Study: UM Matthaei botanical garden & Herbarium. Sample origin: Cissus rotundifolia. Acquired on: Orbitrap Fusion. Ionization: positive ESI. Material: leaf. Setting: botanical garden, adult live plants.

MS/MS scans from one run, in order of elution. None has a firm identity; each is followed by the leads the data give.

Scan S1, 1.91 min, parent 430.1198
69.0340:3 70.0269:3 73.0292:3 81.0339:3 89.0238:15[C3H5O3+] 97.0288:100[C5H5O2+] 99.0445:4[C5H7O2+] 109.0287:83[C6H5O2+] 127.0391:81[C6H7O3+] 128.1327:3 135.0289:7[C4H7O5+] 136.0617:43 145.0495:13[C6H9O4+] 149.1971:3 189.0394:4 197.0442:7[C9H9O5+] 225.0387:6[C10H9O6+] 243.0499:38 261.0611:20[C10H13O8+ loss of C4H11NO6] 268.1043:6 279.0722:9[C10H15O9+ loss of C4H9NO5] 304.1567:4 331.0682:4 336.4161:4 349.0776:5[C13H17O11+ loss of CH7NO3] 359.0602:6[C14H15O11+ loss of H9NO3] 377.0705:20[C14H17O12+ loss of 2 H2O + NH3] 395.0822:34[C14H19O13+ loss of H2O + NH3] 430.1134:5
Ion formula probably C14H24NO14+. Another ion of the same compound would help confirm this.

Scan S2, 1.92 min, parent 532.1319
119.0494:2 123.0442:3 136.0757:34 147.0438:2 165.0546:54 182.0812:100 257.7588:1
Fragments with one fitting formula: 136.0757 C8H10NO+. Commonly read as 136.0757 (tyrosine immonium), though other structures fit. Tentative formulas, best first: C21H26NO15+ 0.44. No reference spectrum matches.

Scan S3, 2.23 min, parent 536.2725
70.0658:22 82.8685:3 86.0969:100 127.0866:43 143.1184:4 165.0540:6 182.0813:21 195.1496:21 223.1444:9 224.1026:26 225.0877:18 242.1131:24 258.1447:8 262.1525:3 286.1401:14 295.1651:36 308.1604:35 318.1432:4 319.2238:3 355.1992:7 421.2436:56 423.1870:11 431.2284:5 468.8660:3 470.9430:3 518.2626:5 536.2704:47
Fragments with one fitting formula: 127.0866 C6H11N2O+, 86.0969 C5H12N+, 70.0658 C4H8N+. Commonly read as 86.0969 (leucine or isoleucine immonium), 70.0658 (proline immonium), though other structures fit. Tentative formulas, best first: C25H38N5O8+ 0.19. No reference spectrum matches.
